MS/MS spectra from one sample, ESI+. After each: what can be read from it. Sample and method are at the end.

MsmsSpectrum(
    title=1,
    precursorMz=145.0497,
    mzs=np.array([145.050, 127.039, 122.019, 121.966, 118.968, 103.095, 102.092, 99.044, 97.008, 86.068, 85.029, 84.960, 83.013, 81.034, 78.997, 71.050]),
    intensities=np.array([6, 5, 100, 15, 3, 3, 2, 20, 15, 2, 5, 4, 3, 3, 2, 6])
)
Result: The ion is C6H9O4+. Much of the strong signal is not assigned to this ion. Observed at 2.3 min.

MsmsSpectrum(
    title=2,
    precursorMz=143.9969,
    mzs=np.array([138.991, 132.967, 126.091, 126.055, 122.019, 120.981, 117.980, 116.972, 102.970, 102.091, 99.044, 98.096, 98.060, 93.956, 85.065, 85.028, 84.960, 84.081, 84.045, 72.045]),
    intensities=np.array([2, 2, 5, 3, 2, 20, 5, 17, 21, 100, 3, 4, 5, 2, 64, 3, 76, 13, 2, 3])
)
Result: Likely inorganic or metal-containing ion. A better scan would help confirm this. Observed at 2.2 min.

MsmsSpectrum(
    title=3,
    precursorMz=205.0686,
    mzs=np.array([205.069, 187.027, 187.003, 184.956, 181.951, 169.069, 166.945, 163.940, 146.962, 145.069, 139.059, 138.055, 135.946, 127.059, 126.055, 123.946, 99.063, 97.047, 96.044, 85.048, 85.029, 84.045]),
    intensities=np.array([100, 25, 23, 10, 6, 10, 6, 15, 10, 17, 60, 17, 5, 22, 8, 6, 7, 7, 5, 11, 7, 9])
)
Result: Tentative composition C6H14NaO6+. The call may need more than this one scan. Observed at 2.2 min.

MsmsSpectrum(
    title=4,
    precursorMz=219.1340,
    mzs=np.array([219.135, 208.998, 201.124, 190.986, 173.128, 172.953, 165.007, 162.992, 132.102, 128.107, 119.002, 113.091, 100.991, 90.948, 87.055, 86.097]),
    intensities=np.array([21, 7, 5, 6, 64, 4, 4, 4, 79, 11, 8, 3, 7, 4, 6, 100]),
    ion=["precursor", "", "C9H17N2O3+ loss of H2O", "", "C8H17N2O2+ loss of CH2O2", "", "", "", "C6H14NO2+ loss of C3H5NO2", "C7H14NO+ loss of C2H5NO3", "", "", "", "", "C3H7N2O+ loss of C6H12O3", "C5H12N+ loss of C4H7NO4"]
)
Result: Likely Serylleucine, CC(C)CC(NC(=O)C(N)CO)C(=O)O or a close isomer (C9H18N2O4, [M+H]+). Likely class: Carboxylic acids and derivatives. Observed at 2.3 min.
Possible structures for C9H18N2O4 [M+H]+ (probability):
- Serylleucine, CC(C)CC(NC(=O)C(N)CO)C(=O)O: 0.70
- Ser-Ile, CCC(C)C(NC(=O)C(N)CO)C(=O)O: 0.05
- none of these: 0.25

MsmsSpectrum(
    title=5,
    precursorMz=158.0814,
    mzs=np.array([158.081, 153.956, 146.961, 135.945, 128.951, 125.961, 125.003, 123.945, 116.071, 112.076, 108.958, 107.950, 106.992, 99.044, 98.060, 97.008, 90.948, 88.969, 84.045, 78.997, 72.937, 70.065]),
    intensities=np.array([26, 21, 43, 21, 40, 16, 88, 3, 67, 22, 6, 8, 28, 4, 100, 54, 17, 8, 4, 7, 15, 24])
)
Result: Tentative composition C7H12NO3+. Another ion of the same compound would help confirm this. Much of the strong signal is not assigned to this ion. Observed at 2.3 min.

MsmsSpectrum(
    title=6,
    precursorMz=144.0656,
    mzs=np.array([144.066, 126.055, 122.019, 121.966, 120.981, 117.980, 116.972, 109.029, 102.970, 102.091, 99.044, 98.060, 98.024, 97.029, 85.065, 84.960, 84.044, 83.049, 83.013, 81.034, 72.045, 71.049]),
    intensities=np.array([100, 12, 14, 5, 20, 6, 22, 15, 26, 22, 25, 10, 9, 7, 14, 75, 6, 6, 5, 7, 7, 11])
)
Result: The ion is C6H10NO3+. May be an in-source fragment. Observed at 2.4 min.

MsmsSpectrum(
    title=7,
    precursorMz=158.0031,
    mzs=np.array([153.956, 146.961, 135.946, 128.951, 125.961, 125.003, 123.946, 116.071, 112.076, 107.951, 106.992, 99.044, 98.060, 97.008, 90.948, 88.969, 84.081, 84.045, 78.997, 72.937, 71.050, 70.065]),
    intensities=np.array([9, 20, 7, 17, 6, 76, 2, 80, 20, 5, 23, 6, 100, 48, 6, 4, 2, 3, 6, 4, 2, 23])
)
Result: Unassigned. Observed at 2.4 min.

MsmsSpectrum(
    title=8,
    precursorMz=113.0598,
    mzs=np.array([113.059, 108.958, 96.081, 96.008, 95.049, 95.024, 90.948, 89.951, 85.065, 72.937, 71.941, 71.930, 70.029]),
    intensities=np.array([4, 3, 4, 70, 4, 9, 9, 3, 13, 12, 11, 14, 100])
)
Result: Tentative composition C6H9O2+. The call may need more than this one scan. Observed at 2.2 min.

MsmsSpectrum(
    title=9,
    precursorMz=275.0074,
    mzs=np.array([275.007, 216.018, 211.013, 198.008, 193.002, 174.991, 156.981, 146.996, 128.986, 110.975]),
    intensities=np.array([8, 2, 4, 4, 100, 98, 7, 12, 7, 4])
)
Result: Likely metal adduct ion. Observed at 2.4 min.

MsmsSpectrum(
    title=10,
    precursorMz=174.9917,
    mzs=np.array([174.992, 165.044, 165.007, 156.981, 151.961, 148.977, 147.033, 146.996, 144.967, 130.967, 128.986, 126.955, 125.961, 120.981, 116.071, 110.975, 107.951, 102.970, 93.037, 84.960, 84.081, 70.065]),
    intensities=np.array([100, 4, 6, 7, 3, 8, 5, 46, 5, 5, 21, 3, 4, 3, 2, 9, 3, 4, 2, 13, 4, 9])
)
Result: Likely calcium adduct ion: CaC4H7O5+. Observed at 2.3 min.

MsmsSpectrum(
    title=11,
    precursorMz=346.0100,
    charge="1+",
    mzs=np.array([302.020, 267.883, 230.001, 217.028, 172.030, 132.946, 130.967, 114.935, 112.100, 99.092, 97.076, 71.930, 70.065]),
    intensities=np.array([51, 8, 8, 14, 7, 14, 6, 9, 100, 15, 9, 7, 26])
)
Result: Losses from the precursor: CO2 to 302.020. By mass alone: 99.092 C5H11N2+, 97.076 C5H9N2+, 70.065 C4H8N+. Possible markers: 70.065 (proline immonium). Observed at 2.3 min.

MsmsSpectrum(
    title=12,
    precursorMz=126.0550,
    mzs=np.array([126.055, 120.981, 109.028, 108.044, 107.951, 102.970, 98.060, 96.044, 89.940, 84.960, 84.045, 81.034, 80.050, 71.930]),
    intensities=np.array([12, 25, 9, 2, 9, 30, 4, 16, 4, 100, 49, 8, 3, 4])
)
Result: The ion is C6H8NO2+. May be an in-source fragment. Much of the strong signal is not assigned to this ion. Observed at 2.4 min.

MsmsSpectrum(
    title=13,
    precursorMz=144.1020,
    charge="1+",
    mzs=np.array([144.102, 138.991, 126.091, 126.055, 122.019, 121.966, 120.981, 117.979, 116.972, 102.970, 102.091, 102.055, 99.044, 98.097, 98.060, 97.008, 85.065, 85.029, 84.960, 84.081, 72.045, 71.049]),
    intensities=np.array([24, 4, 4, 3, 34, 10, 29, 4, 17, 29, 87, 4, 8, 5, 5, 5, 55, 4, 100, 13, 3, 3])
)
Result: The ion is C7H14NO2+. Much of the strong signal is not assigned to this ion. Observed at 2.1 min.

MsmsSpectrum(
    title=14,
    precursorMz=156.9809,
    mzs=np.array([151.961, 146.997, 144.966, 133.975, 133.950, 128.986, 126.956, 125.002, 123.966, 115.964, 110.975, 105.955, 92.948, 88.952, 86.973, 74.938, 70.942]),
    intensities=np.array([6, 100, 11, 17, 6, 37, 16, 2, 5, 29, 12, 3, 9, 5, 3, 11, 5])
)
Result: Likely metal adduct ion. Observed at 2.4 min.

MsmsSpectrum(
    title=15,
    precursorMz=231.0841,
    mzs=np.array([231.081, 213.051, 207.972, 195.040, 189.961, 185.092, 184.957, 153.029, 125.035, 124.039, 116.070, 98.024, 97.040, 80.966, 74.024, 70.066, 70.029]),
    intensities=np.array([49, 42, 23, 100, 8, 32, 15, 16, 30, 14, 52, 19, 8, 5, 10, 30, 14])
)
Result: By mass alone: 125.035 C5H5N2O2+, 98.024 C4H4NO2+, 97.040 C4H5N2O+, 74.024 C2H4NO2+, 70.066 C4H8N+, 70.029 C3H4NO+. Possible markers: 70.066 (proline immonium). Observed at 2.1 min.

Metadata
Listed for the study as a whole: Penicillium, Ampelomyces
Acquired on: Q Exactive
Study design: Validation of annotations of leucinostatins and streptomycins in culture extracts of a fungal symbiont (Penicillium/Ampelomyces). Authentic compounds were co-injected with the extract, with blank injections between samples.
Material: fungal mycelium culture extract
Time: 1 week
Method: Q Exactive, Scherzo column
Data set: Fungal symbiont annotation validation
Tags: Fungal symbiont
Repository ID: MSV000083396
